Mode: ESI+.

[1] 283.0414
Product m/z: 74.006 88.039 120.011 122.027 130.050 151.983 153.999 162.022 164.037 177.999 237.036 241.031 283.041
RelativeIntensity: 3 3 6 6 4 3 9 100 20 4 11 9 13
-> Likely n-monoacetylcystine, CC(=O)NC(CSSCC(N)C(=O)O)C(=O)O (C8H14N2O5S2, [M+H]+). Class: Carboxylic acids and derivatives. Confidence 0.74. Retention 2.7 min.
Chance of each structure for C8H14N2O5S2 [M+H]+: n-monoacetylcystine, CC(=O)NC(CSSCC(N)C(=O)O)C(=O)O 0.74; something else 0.26
Peak assignments: 120.011 C3H6NO2S+; 122.027 C3H8NO2S+; 153.999 C3H8NO2S2+; 162.022 C5H8NO3S+; 164.037 C5H10NO3S+; 177.999 C5H8NO2S2+; 237.036 C7H13N2O3S2+ (loss of CH2O2); 241.031 C6H13N2O4S2+ (loss of C2H2O); 283.041 C8H15N2O5S2+ (precursor)

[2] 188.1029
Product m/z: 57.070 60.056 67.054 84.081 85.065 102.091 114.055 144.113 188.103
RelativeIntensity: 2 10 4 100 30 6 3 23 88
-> Ion C7H14N3O3+, likely [M+H]+ of C7H13N3O3; structure open. Confidence 0.85. Retention 2.7 min.
Chance of each structure for C7H13N3O3 [M+H]+: 6-(diaminomethylideneamino)-2-oxohexanoic acid, NC(N)=NCCCCC(=O)C(=O)O 0.37; 5-guanidino-3-methyl-2-oxopentanoic acid, CC(CCNC(=N)N)C(=O)C(=O)O 0.10; something else 0.53
Peak assignments: 84.081 C5H10N+; 85.065 C5H9O+; 102.091 C5H12NO+ (loss of C2H2N2O2); 144.113 C6H14N3O+ (loss of CO2); 188.103 C7H14N3O3+ (precursor)

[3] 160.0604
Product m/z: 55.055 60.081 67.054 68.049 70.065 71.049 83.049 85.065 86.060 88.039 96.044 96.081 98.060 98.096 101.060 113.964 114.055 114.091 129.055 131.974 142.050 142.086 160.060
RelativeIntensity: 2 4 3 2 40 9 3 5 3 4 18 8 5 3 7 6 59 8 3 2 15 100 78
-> The ion is C6H10NO4+. Confidence 1.00. Retention 2.7 min.
Peak assignments: 60.081 C3H10N+ (loss of C3O4); 70.065 C4H8N+ (loss of C2H2O4); 71.049 C4H7O+ (loss of C2H3NO3); 85.065 C5H9O+ (loss of CHNO3); 96.044 C5H6NO+ (loss of CH2O2 + H2O); 98.060 C5H8NO+ (loss of CH2O3); 101.060 C5H9O2+ (loss of CHNO2); 114.055 C5H8NO2+ (loss of CH2O2); 142.050 C6H8NO3+ (loss of H2O); 160.060 C6H10NO4+ (precursor)

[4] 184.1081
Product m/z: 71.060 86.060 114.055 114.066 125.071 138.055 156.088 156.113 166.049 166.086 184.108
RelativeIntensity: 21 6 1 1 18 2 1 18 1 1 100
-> Ion C8H14N3O2+, likely [M+H]+ of C8H13N3O2; structure open. Confidence 0.73. Retention 2.7 min.
Peak assignments: 71.060 C3H7N2+; 86.060 C4H8NO+ (loss of C4H6N2O); 114.055 C5H8NO2+ (loss of C3H6N2); 125.071 C6H9N2O+ (loss of C2H5NO); 138.055 C7H8NO2+ (loss of CH6N2); 156.113 C7H14N3O+ (loss of CO); 184.108 C8H14N3O2+ (precursor)

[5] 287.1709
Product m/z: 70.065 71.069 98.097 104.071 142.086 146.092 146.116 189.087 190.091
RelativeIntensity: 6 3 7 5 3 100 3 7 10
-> Ion formula probably C12H23N4O4+. Another ion of the same compound would help confirm this. Confidence 0.56. Retention 2.7 min.
Peak assignments: 70.065 C4H8N+; 98.097 C6H12N+; 104.071 C4H10NO2+; 146.092 C5H12N3O2+; 189.087 C7H13N2O4+ (loss of C5H10N2)

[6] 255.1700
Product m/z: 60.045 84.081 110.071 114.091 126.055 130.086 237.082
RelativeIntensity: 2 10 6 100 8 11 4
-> Ion formula probably C13H23N2O3+. Another ion of the same compound would help confirm this. Confidence 0.75. Retention 2.7 min.
Peak assignments: 84.081 C5H10N+; 114.091 C6H12NO+; 126.055 C6H8NO2+; 130.086 C6H12NO2+

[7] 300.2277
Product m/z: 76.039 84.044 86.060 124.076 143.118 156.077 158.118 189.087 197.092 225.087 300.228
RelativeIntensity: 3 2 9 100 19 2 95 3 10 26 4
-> Candidate ion formulas, none certain: C15H30N3O3+ 0.70. If right, neutral C15H29N3O3, [M+H]+. If C15H30N3O3+: fragment formulas: 158.118 C8H16NO2+, 143.118 C7H15N2O+, 124.076 C7H10NO+, 86.060 C4H8NO+. Retention 2.7 min.

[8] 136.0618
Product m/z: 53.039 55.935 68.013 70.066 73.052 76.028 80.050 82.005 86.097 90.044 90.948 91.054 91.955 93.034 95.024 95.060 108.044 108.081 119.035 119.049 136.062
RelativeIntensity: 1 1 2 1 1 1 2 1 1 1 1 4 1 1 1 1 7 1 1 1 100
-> Ion formula probably C5H6N5+. Retention 2.7 min.

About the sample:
Source: Homo sapiens
Sample metadata: material: urine; method: LC-MS/MS positive, data-dependent MS2 setting IE0; treatment: nonsmokers
Dataset: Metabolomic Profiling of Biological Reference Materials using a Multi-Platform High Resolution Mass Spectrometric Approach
Keywords: Metabolomics, Biofluid
